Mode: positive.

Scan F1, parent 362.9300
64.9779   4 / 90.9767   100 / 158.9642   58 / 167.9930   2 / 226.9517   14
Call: Likely salt cluster ion: C2H9O10SNa6+. Estimated probability 0.97. Retention 5.5 min.

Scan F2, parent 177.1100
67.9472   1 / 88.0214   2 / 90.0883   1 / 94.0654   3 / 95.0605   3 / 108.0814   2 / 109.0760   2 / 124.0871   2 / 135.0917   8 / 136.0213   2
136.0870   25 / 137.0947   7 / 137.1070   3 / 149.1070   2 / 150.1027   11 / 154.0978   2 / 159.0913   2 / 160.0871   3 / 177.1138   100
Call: Fragments with one fitting formula: 124.0871 C6H10N3+, 109.0760 C6H9N2+, 108.0814 C7H10N+, 95.0605 C5H7N2+, 94.0654 C6H8N+. Retention 5.5 min.

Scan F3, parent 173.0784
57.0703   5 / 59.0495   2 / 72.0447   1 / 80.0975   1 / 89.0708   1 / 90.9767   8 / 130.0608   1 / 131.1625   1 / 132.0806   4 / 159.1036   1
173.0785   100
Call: Tentative composition C6H14NaO4+. Retention 5.6 min.

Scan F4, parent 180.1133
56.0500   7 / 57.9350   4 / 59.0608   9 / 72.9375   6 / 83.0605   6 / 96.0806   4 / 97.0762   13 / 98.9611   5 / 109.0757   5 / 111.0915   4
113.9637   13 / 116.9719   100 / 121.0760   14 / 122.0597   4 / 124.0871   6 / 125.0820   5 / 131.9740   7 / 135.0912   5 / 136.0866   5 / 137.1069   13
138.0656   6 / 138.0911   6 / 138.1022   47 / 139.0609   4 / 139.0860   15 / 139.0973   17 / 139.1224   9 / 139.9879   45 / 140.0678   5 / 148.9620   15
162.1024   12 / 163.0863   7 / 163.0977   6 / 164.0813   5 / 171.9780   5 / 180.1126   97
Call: Ion C9H14N3O+, likely [M+H]+ of C9H13N3O; structure open. Retention 5.8 min.

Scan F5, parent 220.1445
59.0608   6 (C2H7N2+) / 60.0448   6 (C2H6NO+) / 83.0605   7 (C4H7N2+) / 94.0649   6 (C6H8N+) / 109.0760   14 (C6H9N2+) / 124.0870   12 (C6H10N3+ (loss of C6H8O)) / 137.1074   12 (C8H13N2+ (loss of C4H5NO)) / 156.9699   8 / 160.0613   5 / 161.1066   11 (C10H13N2+ (loss of C2H5NO))
162.1027   13 (C9H12N3+ (loss of C3H6O)) / 177.1142   46 / 178.0970   29 (C9H12N3O+ (loss of C3H6)) / 178.1342   33 (C10H16N3+ (loss of C2H2O)) / 179.0797   30 / 182.2250   6 / 203.0592   6 / 220.1441   100 (C12H18N3O+ (precursor))
Call: Ion C12H18N3O+, likely [M+H]+ of C12H17N3O; structure open. This scan alone may not settle the call. Estimated probability 0.76. Retention 5.8 min.

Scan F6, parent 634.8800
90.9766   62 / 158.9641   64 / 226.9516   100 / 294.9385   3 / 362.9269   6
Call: Reads as inorganic or metal-containing ion. Estimated probability 0.80. Retention 5.8 min.

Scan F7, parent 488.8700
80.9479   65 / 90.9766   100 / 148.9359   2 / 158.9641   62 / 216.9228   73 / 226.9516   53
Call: Reads as inorganic or metal-containing ion. Estimated probability 0.80. Retention 5.8 min.

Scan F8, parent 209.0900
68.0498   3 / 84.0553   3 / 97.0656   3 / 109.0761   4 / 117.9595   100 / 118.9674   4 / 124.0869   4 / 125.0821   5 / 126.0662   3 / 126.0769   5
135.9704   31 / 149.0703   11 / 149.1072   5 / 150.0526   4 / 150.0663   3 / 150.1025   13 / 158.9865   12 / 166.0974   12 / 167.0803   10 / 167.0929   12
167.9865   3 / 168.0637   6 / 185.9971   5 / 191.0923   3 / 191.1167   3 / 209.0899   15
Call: The ion is C8H14N2NaO3+. This ion alone may not settle the call. Some main peaks are unassigned, so the spectrum may be mixed. Retention 5.7 min.

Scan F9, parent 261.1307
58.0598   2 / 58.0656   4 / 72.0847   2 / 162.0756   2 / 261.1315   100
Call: Tentative composition C10H22NaO6+. This ion alone may not settle the call. Retention 5.7 min.

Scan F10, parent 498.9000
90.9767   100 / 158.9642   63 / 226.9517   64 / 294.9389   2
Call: Likely salt cluster ion: C7H3O10F6Na6+. Estimated probability 0.96. Retention 5.5 min.

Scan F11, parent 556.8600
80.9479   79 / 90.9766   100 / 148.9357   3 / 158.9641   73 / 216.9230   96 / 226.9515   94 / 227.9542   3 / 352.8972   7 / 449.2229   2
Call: Reads as inorganic or metal-containing ion. Estimated probability 0.80. Retention 5.8 min.

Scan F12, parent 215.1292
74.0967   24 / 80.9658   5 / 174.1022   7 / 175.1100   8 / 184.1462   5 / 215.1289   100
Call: Tentative composition C12H15N4+. Retention 5.7 min.

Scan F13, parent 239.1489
60.0449   3 / 62.9822   8 / 69.0702   3 / 70.0095   2 / 83.0856   3 / 89.0598   100 (C4H9O2+) / 91.0543   10 (C7H7+) / 97.1013   3 / 111.1169   3 / 133.0860   36 (C6H13O3+)
177.1120   2 / 179.1795   2 / 198.1276   5 / 198.2215   5 / 239.1514   5 (C10H23O6+ (precursor))
Call: Tentatively pentaethylene glycol, OCCOCCOCCOCCOCCO (C10H22O6, [M+H]+). Estimated probability 0.68. Retention 5.7 min.
Chance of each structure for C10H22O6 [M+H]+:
  pentaethylene glycol, OCCOCCOCCOCCOCCO (0.68)
  other (0.32)

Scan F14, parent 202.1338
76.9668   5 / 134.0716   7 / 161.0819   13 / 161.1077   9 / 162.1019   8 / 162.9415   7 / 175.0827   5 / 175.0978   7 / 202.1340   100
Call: Tentative composition C12H16N3+. This scan alone may not settle the call. Retention 5.7 min.

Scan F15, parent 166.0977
59.0609   4 / 67.0297   2 / 83.0605   26 (C4H7N2+ (loss of C4H5NO)) / 84.0446   4 / 84.0640   2 / 84.9458   4 / 102.9563   4 / 107.0604   3 / 116.9722   4 / 123.0918   3
124.0870   100 (C6H10N3+ (loss of C2H2O)) / 125.0712   11 (C6H9N2O+ (loss of C2H3N)) / 125.0823   50 / 125.9722   6 / 148.0869   21 (C8H10N3+ (loss of H2O)) / 149.0813   10 / 166.0972   50 (C8H12N3O+ (precursor))
Call: Ion C8H12N3O+, likely [M+H]+ of C8H11N3O; structure open. Estimated probability 0.88. Retention 5.5 min.
Chance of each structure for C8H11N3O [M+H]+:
  N-(2,5-dimethylpyrimidin-4-yl)acetamide, CC(=O)Nc1nc(C)ncc1C (in silico) (0.09)
  CC(=O)Nc1cnc(C)nc1C (in silico) (0.04)
  CC(=O)Nc1nc(C)cnc1C (in silico) (0.04)
  other (0.83)

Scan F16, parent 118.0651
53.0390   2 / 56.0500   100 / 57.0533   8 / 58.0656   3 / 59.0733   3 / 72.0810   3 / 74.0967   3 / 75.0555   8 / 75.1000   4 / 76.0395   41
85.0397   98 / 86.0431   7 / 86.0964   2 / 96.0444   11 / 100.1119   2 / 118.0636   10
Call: Tentative composition C8H8N+. Retention 5.8 min.

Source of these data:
Mass spectrometer: Q Exactive
Method: C18 RP-UHPLC positive, Q Exactive
Run type: blank
Title: cheese cultures - Jan 2018
